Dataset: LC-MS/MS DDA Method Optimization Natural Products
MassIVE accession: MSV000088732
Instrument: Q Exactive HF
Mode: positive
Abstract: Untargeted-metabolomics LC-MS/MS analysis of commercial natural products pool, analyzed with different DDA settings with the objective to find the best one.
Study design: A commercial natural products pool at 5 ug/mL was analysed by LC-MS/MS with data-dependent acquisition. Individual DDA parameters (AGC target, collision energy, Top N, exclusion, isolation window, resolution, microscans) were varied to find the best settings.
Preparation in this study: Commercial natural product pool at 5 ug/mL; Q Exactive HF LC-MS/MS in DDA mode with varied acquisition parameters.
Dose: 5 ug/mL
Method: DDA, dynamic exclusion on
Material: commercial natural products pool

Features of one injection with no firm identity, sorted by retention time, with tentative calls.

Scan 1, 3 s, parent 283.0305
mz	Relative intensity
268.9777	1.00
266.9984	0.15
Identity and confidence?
Reads as inorganic or metal-containing ion.

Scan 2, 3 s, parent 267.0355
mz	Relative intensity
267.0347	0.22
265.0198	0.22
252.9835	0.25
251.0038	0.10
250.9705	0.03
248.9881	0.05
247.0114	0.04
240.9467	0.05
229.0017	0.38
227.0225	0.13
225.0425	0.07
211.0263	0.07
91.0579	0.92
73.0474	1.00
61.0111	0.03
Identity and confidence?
Reads as metal adduct ion. This scan alone may not settle the call.

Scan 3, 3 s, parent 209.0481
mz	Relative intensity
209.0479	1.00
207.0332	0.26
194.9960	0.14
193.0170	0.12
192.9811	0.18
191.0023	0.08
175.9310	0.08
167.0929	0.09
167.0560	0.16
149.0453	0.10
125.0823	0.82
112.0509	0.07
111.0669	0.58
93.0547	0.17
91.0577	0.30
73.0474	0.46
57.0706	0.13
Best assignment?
Reads as metal adduct ion. This scan alone may not settle the call.

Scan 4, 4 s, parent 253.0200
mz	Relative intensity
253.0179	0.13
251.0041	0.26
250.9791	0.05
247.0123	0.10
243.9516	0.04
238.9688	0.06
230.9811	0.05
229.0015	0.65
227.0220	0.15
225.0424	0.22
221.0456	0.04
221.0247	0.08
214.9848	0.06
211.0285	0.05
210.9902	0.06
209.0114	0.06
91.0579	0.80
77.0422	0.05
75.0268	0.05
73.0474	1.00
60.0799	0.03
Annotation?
Likely iron adduct ion: FeC7H17O4S+.

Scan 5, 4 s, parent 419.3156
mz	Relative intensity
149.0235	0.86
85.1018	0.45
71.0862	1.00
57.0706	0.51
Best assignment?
C26H43O4+; most likely C26H42O4 as [M+H]+. No structure assigned. Likely class: Benzene and substituted derivatives.
Ranked candidates for C26H42O4 [M+H]+: Diisononyl phthalate, CC(C)CCCCCCOC(=O)c1ccccc1C(=O)OCCCCCCC(C)C: 0.30 | Bis(3,5,5-trimethylhexyl) phthalate, CC(CCOC(=O)c1ccccc1C(=O)OCCC(C)CC(C)(C)C)CC(C)(C)C: 0.05 | bis(2,4-dimethylheptyl) benzene-1,2-dicarboxylate, CCCC(C)CC(C)COC(=O)c1ccccc1C(=O)OCC(C)CC(C)CCC: 0.03 | other: 0.62
Peak formulas, by exact mass: 57.0706 C4H9+ | 71.0862 C5H11+ | 85.1018 C6H13+ | 149.0235 C8H5O3+

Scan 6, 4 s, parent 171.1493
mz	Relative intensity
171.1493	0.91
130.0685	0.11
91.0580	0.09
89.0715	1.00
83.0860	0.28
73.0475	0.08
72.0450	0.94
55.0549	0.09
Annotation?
C9H19N2O+; most likely C9H18N2O as [M+H]+. No structure assigned.
Ranked candidates for C9H18N2O [M+H]+: 3-Cyclohexyl-1,1-dimethylurea, CN(C)C(=O)NC1CCCCC1: 0.14 | other: 0.86
Peak formulas, by exact mass: 55.0549 C4H7+ (C5H12N2O lost) | 72.0450 C3H6NO+ (C6H13N lost) | 83.0860 C6H11+ (C3H8N2O lost) | 89.0715 C3H9N2O+ (C6H10 lost) | 171.1493 C9H19N2O+ (precursor)

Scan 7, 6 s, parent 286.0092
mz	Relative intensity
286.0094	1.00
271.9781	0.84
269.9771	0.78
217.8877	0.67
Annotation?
Reads as inorganic or metal-containing ion.

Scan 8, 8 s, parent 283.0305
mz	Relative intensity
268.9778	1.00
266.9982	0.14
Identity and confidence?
Reads as inorganic or metal-containing ion.

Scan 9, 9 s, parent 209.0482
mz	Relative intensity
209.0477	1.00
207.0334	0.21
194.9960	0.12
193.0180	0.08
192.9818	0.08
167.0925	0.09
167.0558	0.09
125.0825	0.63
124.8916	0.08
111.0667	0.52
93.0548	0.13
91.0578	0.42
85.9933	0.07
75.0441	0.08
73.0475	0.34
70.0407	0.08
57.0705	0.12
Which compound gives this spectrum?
Reads as metal adduct ion. This scan alone may not settle the call.

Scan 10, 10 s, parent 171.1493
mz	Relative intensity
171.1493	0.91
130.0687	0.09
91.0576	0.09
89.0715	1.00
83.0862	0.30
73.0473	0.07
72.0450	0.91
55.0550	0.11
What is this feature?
C9H19N2O+; most likely C9H18N2O as [M+H]+. No structure assigned.
Ranked candidates for C9H18N2O [M+H]+: 3-Cyclohexyl-1,1-dimethylurea, CN(C)C(=O)NC1CCCCC1: 0.14 | other: 0.86
Peak formulas, by exact mass: 55.0550 C4H7+ (C5H12N2O lost) | 72.0450 C3H6NO+ (C6H13N lost) | 83.0862 C6H11+ (C3H8N2O lost) | 89.0715 C3H9N2O+ (C6H10 lost) | 171.1493 C9H19N2O+ (precursor)

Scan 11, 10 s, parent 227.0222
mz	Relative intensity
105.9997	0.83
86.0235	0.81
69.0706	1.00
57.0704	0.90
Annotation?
Reads as siloxane background ion. This scan alone may not settle the call.

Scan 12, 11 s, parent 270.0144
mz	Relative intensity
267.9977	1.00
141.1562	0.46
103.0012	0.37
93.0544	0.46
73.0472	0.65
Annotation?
Reads as siloxane background ion. This scan alone may not settle the call.

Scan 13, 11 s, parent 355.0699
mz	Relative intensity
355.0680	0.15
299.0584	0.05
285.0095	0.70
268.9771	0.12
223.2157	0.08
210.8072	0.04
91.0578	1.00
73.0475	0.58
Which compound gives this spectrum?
Reads as siloxane background ion.

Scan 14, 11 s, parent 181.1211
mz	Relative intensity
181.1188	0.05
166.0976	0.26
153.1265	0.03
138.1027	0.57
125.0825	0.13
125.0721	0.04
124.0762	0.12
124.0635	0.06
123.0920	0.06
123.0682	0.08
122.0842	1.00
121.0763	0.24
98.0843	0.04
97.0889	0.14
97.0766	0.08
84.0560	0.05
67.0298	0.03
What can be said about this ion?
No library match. No confident formula. By mass alone: 166.0976 C8H12N3O+, 138.1027 C7H12N3+, 125.0825 C5H9N4+, 124.0762 C7H10NO+, 123.0920 C7H11N2+, 121.0763 C7H9N2+.

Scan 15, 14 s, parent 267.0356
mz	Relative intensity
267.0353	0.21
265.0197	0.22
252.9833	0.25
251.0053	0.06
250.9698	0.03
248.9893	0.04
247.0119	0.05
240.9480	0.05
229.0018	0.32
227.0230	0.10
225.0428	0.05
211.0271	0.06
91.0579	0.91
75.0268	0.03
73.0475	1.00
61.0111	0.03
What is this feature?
Reads as metal adduct ion. This scan alone may not settle the call.

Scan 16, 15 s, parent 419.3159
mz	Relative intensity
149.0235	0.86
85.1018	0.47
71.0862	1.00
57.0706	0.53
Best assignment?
C26H43O4+; most likely C26H42O4 as [M+H]+. No structure assigned. Likely class: Benzene and substituted derivatives.
Ranked candidates for C26H42O4 [M+H]+: Diisononyl phthalate, CC(C)CCCCCCOC(=O)c1ccccc1C(=O)OCCCCCCC(C)C: 0.30 | Bis(3,5,5-trimethylhexyl) phthalate, CC(CCOC(=O)c1ccccc1C(=O)OCCC(C)CC(C)(C)C)CC(C)(C)C: 0.05 | bis(2,4-dimethylheptyl) benzene-1,2-dicarboxylate, CCCC(C)CC(C)COC(=O)c1ccccc1C(=O)OCC(C)CC(C)CCC: 0.03 | other: 0.62
Peak formulas, by exact mass: 57.0706 C4H9+ | 71.0862 C5H11+ | 85.1018 C6H13+ | 149.0235 C8H5O3+

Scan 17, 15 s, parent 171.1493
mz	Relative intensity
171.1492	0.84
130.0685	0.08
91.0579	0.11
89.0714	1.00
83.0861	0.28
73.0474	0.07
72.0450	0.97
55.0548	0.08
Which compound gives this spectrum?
C9H19N2O+; most likely C9H18N2O as [M+H]+. No structure assigned.
Ranked candidates for C9H18N2O [M+H]+: 3-Cyclohexyl-1,1-dimethylurea, CN(C)C(=O)NC1CCCCC1: 0.14 | other: 0.86
Peak formulas, by exact mass: 55.0548 C4H7+ (C5H12N2O lost) | 72.0450 C3H6NO+ (C6H13N lost) | 83.0861 C6H11+ (C3H8N2O lost) | 89.0714 C3H9N2O+ (C6H10 lost) | 171.1492 C9H19N2O+ (precursor)

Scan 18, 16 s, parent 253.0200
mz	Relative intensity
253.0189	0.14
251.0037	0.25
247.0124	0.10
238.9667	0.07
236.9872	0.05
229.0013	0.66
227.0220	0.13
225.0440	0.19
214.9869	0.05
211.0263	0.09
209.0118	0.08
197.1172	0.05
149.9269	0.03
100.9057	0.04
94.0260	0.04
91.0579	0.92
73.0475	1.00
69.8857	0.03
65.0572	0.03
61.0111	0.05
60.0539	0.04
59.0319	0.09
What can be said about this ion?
Likely iron adduct ion: FeC7H17O4S+.

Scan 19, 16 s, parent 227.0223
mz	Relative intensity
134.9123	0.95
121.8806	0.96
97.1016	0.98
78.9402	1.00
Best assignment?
Reads as inorganic or metal-containing ion.
